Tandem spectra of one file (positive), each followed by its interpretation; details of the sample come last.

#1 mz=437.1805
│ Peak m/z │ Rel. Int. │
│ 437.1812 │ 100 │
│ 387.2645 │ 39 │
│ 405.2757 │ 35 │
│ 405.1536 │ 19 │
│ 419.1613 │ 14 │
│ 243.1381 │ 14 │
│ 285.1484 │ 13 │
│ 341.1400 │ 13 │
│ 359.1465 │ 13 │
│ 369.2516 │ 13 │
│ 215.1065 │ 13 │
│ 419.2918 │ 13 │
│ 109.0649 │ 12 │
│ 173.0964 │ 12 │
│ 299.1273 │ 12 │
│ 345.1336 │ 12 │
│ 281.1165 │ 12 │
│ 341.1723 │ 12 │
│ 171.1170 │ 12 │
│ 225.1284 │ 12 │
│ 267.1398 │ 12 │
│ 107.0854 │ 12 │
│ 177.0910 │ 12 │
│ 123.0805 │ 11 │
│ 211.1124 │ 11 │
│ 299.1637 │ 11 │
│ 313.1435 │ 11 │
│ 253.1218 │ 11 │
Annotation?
By mass alone: 171.1170 C13H15+, 123.0805 C8H11O+, 109.0649 C7H9O+, 107.0854 C8H11+. Elutes at 6.8 min.

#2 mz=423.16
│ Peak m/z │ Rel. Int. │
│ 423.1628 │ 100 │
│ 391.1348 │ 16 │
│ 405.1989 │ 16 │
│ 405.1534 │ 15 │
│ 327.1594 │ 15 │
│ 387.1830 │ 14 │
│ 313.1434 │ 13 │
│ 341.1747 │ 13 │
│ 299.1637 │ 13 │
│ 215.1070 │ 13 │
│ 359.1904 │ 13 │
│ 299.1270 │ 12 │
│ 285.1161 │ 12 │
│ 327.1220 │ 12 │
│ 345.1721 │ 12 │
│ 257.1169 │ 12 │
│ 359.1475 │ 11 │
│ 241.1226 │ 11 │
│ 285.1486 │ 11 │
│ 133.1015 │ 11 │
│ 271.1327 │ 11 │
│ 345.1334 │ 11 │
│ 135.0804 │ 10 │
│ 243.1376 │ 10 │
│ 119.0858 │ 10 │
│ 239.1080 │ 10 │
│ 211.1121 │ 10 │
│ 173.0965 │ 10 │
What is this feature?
Reads as calcium adduct ion (CaC16H33NO7S+). Elutes at 6.7 min.

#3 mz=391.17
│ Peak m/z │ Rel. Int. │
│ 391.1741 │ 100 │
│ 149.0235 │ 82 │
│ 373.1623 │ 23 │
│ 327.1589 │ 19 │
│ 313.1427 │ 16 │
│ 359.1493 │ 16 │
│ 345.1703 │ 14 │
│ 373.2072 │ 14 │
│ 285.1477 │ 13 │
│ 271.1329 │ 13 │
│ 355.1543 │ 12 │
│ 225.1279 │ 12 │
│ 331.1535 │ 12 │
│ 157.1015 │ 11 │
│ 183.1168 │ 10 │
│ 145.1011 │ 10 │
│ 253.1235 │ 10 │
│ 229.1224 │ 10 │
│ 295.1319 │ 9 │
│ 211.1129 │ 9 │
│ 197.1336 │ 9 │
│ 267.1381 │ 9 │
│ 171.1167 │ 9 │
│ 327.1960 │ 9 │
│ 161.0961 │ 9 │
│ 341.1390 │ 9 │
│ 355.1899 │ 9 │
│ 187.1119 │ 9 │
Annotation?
By mass alone: 171.1167 C13H15+. Elutes at 7.1 min.

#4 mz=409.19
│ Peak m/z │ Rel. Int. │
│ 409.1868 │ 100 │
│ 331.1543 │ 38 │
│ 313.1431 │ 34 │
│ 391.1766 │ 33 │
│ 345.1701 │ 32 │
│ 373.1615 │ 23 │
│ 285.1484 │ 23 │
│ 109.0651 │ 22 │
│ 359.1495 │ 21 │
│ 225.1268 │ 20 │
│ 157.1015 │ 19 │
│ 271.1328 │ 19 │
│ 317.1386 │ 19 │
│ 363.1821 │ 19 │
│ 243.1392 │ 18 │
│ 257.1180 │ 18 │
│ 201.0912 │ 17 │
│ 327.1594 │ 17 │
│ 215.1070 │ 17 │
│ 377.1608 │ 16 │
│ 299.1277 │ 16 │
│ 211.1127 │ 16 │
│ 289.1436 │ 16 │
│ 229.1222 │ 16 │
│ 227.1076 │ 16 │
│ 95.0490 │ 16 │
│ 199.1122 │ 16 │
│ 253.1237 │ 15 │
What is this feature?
Reads as calcium adduct ion (CaC17H36NO5Cl+). Elutes at 6.8 min.

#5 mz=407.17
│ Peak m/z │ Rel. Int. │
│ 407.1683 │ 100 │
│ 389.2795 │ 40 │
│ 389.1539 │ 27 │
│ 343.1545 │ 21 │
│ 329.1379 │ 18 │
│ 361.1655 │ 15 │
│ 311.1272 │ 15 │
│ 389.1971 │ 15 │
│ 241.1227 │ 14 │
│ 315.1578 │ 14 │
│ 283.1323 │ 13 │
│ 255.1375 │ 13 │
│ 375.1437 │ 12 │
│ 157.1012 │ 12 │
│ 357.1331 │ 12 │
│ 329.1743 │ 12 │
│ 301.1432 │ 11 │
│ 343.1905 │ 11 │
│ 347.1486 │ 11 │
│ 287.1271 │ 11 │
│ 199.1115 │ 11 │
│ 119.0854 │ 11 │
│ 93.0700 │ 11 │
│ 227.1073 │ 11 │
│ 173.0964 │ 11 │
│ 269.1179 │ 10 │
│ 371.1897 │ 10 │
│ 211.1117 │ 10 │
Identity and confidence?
By mass alone: 119.0854 C9H11+, 93.0700 C7H9+. Elutes at 6.5 min.

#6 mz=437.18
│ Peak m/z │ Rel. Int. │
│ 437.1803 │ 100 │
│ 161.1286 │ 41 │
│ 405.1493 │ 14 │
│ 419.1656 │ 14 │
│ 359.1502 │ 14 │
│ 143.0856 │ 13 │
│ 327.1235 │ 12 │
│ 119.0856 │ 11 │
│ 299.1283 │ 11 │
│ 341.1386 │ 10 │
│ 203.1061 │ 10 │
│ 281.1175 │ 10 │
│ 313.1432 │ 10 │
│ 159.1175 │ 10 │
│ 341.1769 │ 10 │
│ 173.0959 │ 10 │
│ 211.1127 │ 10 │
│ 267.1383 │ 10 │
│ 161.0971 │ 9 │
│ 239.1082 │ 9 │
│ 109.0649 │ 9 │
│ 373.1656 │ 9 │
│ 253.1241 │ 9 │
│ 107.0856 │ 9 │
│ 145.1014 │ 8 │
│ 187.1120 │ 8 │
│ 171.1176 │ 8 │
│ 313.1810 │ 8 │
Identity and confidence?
By mass alone: 171.1176 C13H15+, 161.1286 C7H17N2O2+, 159.1175 C12H15+, 143.0856 C11H11+, 119.0856 C9H11+, 109.0649 C7H9O+, 107.0856 C8H11+. Elutes at 7.1 min.

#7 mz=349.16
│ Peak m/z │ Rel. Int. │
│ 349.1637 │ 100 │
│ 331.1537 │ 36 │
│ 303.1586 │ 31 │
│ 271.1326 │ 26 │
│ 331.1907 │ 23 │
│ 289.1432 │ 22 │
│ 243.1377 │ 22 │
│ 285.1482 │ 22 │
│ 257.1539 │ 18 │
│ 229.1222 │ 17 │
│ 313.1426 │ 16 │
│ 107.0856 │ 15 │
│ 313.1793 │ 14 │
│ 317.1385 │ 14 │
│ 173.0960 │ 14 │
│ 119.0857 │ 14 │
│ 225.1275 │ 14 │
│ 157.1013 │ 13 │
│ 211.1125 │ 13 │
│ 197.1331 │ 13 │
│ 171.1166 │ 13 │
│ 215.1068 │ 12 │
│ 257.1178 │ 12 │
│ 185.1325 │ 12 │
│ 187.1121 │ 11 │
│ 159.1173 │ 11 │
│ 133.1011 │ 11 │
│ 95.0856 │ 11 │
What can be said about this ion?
Reads as calcium adduct ion (CaC14H31NO4S+). Elutes at 7.2 min.

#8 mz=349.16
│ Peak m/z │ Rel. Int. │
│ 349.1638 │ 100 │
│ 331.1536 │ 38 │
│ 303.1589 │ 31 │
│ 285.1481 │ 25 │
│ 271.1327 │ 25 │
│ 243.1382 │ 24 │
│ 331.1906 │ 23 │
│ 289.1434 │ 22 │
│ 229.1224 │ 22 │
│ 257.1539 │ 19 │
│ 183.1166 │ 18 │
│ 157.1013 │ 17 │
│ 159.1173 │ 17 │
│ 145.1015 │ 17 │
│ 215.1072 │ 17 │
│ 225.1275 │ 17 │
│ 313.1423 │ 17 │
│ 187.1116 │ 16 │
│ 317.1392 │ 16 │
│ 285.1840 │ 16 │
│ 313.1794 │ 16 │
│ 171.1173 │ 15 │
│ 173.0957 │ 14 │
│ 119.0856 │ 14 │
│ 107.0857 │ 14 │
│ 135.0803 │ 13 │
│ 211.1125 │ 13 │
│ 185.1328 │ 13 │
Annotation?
Reads as calcium adduct ion (CaC14H31NO4S+). Elutes at 7.0 min.

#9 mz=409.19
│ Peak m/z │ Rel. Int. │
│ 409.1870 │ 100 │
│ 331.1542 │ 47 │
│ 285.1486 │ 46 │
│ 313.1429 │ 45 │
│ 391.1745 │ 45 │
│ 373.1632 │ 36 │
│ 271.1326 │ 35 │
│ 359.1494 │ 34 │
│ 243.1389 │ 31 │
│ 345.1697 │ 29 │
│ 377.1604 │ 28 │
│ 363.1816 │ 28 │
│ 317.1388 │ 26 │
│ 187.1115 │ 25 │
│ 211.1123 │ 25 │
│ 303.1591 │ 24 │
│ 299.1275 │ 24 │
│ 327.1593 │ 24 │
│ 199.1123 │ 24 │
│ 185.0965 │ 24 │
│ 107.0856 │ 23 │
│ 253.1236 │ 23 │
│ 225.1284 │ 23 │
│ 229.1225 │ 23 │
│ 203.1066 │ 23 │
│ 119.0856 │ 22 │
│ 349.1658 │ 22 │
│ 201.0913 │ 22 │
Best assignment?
Reads as calcium adduct ion (CaC17H36NO5Cl+). Elutes at 6.9 min.

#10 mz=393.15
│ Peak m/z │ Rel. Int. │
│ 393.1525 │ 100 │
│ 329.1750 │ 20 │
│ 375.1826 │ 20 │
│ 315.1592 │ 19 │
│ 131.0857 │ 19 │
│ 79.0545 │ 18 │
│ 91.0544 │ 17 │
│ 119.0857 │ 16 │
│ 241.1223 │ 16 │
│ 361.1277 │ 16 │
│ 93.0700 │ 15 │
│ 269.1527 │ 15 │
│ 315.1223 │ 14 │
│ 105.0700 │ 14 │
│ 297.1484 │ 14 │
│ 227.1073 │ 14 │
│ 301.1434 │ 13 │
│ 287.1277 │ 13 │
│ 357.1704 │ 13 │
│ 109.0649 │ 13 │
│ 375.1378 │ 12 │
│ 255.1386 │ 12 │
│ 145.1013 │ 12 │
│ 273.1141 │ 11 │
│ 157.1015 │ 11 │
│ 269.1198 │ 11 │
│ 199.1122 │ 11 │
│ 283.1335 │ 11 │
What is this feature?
Reads as calcium adduct ion (CaC15H31NO6S+). Elutes at 6.7 min.

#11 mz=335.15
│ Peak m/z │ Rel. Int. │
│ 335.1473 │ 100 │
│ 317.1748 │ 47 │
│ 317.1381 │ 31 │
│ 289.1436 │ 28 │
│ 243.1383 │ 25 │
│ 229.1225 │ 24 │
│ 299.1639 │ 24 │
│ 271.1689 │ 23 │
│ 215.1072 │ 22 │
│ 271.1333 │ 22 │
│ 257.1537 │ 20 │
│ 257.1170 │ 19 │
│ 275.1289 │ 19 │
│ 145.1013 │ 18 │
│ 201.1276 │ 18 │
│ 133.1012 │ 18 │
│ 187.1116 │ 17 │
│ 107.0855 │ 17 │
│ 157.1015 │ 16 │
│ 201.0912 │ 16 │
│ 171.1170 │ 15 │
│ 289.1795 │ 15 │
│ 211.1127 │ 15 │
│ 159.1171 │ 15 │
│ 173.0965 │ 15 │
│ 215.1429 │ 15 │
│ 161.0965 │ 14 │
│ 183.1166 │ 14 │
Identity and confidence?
By mass alone: 171.1170 C13H15+, 159.1171 C12H15+, 107.0855 C8H11+. Elutes at 6.9 min.

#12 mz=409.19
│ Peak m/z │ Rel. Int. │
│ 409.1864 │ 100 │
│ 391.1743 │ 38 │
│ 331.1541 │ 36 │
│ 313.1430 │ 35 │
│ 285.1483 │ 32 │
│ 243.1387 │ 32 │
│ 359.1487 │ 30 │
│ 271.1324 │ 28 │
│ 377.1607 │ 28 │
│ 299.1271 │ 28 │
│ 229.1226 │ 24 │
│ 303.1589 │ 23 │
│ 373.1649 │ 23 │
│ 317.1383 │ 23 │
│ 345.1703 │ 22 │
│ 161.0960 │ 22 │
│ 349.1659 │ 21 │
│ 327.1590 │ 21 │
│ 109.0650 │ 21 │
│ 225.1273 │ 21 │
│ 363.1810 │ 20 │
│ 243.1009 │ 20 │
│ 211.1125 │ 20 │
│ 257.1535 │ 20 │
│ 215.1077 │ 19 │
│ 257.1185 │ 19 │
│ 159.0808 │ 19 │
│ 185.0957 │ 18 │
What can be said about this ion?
Reads as calcium adduct ion (CaC17H36NO5Cl+). Elutes at 7.1 min.

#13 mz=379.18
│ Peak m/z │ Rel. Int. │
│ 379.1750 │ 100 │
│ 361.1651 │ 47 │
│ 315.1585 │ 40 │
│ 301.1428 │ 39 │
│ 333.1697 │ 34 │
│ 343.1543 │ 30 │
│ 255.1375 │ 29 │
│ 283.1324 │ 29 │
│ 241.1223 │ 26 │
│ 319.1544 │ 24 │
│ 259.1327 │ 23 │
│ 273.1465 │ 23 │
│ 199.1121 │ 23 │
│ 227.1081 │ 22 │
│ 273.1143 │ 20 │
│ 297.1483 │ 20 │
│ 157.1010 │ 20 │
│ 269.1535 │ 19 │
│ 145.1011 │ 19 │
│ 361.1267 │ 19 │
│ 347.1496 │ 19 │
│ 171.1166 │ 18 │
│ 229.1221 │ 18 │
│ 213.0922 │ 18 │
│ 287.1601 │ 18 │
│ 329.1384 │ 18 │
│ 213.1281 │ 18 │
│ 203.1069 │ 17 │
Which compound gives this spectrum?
Reads as calcium adduct ion (CaC16H34NO4Cl+). Elutes at 6.6 min.

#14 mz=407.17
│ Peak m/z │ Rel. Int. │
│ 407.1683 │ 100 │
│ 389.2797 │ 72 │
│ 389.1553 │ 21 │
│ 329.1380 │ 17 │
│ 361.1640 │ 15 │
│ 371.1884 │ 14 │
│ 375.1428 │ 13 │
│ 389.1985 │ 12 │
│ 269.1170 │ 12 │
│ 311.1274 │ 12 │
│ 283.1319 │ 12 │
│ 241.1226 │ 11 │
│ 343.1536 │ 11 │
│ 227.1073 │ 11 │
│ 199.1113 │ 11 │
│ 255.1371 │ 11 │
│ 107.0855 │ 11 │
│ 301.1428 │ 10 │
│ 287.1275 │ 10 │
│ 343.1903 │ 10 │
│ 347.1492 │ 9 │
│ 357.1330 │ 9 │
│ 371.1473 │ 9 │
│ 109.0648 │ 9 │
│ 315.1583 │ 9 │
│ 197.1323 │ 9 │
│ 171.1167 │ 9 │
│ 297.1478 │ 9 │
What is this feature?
By mass alone: 171.1167 C13H15+, 109.0648 C7H9O+, 107.0855 C8H11+. Elutes at 6.7 min.

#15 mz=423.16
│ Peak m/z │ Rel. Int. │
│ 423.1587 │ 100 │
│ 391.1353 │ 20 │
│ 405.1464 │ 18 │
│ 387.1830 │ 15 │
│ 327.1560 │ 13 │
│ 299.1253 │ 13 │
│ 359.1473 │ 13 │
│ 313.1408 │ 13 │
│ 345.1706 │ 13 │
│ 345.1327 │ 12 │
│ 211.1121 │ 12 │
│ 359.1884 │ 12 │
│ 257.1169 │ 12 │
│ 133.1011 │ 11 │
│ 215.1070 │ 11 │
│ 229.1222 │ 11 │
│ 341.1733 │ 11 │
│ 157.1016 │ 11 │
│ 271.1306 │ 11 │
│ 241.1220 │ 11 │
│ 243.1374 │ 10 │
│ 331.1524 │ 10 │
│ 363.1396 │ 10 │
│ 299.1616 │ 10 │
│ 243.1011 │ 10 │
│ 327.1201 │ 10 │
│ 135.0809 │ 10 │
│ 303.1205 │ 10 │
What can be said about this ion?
Likely metal adduct ion. Elutes at 6.5 min.

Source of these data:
Source given for the study: environmental samples
Mass spectrometer: Q Exactive
Extract: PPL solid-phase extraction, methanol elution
Material: seawater dissolved organic matter
Method: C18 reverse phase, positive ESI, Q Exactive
Latitude and longitude as deposited: 34.85 N, 121.45 W
Title: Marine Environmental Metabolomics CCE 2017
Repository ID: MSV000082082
